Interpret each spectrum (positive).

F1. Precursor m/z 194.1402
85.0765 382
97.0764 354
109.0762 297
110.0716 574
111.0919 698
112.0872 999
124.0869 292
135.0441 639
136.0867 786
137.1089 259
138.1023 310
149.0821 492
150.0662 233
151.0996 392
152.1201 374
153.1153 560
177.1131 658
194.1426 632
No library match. Ranked ion formulas (unconfirmed): C9H16N5+, score 0.75. Top candidate: [M+H]+ of C9H15N5. Assuming C9H16N5+: fragments: 149.0821 C7H9N4+, 138.1023 C7H12N3+, 136.0867 C7H10N3+, 124.0869 C6H10N3+, 112.0872 C5H10N3+, 111.0919 C6H11N2+, 110.0716 C5H8N3+, 109.0762 C6H9N2+, 97.0764 C5H9N2+, 85.0765 C4H9N2+. Mass differences fit NH3 to 177.1131, C2H7N to 149.0821. Observed at 453 s.

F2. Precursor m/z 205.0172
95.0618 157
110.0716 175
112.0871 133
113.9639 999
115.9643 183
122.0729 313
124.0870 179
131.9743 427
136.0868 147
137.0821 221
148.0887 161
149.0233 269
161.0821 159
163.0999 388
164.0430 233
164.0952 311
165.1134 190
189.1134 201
Likely iron adduct ion: FeC7H9N4+. This scan alone may not settle the call. Observed at 450 s.

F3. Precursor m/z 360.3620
80.9492 12
87.0453 22
91.0546 157 = C7H7+
105.0344 23
118.8492 11
119.0857 999 = C9H11+
120.0904 118
129.0195 14
136.1137 15
151.0983 17
163.0770 81
240.2459 22
240.2682 154 = C16H34N+
241.2756 16
268.2782 13
268.3042 61
269.3071 15
360.3622 743 = C25H46N+ (precursor)
Tentatively (4-ethylphenyl)methyl-dimethyl-tetradecylazanium, CCCCCCCCCCCCCC[N+](C)(C)Cc1ccc(CC)cc1 or a related isomer (C25H46N, [M]+). Likely class: Benzene and substituted derivatives. This scan alone may not settle the call. Observed at 453 s.
Ranked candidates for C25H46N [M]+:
- (4-ethylphenyl)methyl-dimethyl-tetradecylazanium, CCCCCCCCCCCCCC[N+](C)(C)Cc1ccc(CC)cc1 56%
- not listed 44%

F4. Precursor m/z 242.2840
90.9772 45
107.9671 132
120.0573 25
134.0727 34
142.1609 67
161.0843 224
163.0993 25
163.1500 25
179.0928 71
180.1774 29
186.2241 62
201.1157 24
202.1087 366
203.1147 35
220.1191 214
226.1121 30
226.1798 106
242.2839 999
Tentative composition C16H36N+. Some main peaks are unassigned, so the spectrum may be mixed. Observed at 449 s.

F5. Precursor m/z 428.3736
81.0704 48 = C6H9+
83.0860 51 = C6H11+
93.0694 21
95.0860 46 = C7H11+
97.1016 42 = C7H13+
99.0444 35
109.1015 32
111.1163 13
121.1014 28
123.1162 12
135.1166 26
247.2411 11
309.2783 999 = C20H37O2+
310.2817 267
311.2924 103
428.3739 370 = C25H50NO4+ (precursor)
Tentatively CCCCCCCCC=CCCCCCCCC(=O)OCC[N+](C)(CCO)CCO or a related isomer (C25H50NO4, [M]+). Observed at 450 s.
Ranked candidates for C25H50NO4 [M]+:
- CCCCCCCCC=CCCCCCCCC(=O)OCC[N+](C)(CCO)CCO 57%
- not listed 43%

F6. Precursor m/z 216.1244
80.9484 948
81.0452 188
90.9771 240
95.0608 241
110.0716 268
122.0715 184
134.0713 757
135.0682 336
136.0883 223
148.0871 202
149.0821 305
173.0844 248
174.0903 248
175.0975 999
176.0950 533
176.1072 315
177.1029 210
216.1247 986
Tentative composition C11H14N5+. This spectrum alone may not be enough to confirm it. Observed at 449 s.

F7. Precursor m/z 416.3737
81.0700 17
83.0858 13
95.0856 17
283.2627 999 = C18H35O2+
284.2659 237
285.2693 20
297.2784 166 = C19H37O2+
298.2804 33
416.3726 307 = C24H50NO4+ (precursor)
Tentative composition C24H50NO4+. Observed at 451 s.

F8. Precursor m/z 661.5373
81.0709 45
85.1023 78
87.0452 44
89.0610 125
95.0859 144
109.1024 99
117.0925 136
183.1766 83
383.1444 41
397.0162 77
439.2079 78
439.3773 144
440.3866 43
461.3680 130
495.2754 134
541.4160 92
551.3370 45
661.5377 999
Tentative composition C39H74NaO6+. Observed at 448 s.

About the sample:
Source given for the study: environmental samples
Mass spectrometer: Q Exactive
Study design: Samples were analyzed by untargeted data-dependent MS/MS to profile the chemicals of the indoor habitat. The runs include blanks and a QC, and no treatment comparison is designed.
Extract: 50% ethanol swab
Material: surface swab
Setting: roommates apartment
Data set: MS Human Habitat Group 4
